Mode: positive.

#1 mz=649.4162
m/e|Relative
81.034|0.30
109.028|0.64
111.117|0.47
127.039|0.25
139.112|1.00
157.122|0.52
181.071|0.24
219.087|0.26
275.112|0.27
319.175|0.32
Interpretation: By mass alone: 157.122 C9H17O2+, 111.117 C8H15+, 81.034 C5H5O+. Ranked ion formulas (unconfirmed): C33H61O12+, score 0.50. Eluted at 316 s.

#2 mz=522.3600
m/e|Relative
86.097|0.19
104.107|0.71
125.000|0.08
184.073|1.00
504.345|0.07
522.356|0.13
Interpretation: By mass alone: 104.107 C5H14NO+, 86.097 C5H12N+. Eluted at 310 s.

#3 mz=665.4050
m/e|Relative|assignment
95.086|0.06|C7H11+
119.085|0.08|C9H11+
145.028|0.26|C9H5O2+
145.101|0.07|C11H13+
177.055|1.00|C10H9O3+
187.148|0.13|C14H19+
189.164|0.07|C14H21+
195.065|0.08|C10H11O4+
201.164|0.11|C15H21+
407.331|0.10|C29H43O+
Interpretation: C40H57O8+; most likely C40H56O8 as [M+H]+. No structure assigned. Class: Prenol lipids. Eluted at 311 s.
Chance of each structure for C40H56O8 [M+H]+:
  14% 3-O-trans-Feruloyleuscaphic acid, COc1cc(C=CC(=O)OC2C(O)CC3(C)C(CCC4(C)C3CC=C3C5C(C(=O)O)(CCC(C)C5(C)O)CCC34C)C2(C)C)ccc1O
  3% COc1cc(C=CC(=O)OCC2(C)C(O)C(O)CC3(C)C2CCC2(C)C3CC=C3C4CC(C)(C)CCC4(C(=O)O)CCC32C)ccc1O (in silico)
  83% none of these

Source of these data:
Organism or sample type: Cucumis melo
Instrument: q-exactive
Sample metadata: time: 45 days plant; material: root; treatment: untreated seeds (control)
Dataset: Bacterized plants 2 - control and 3610
Keywords: Bacillus, melon
Repository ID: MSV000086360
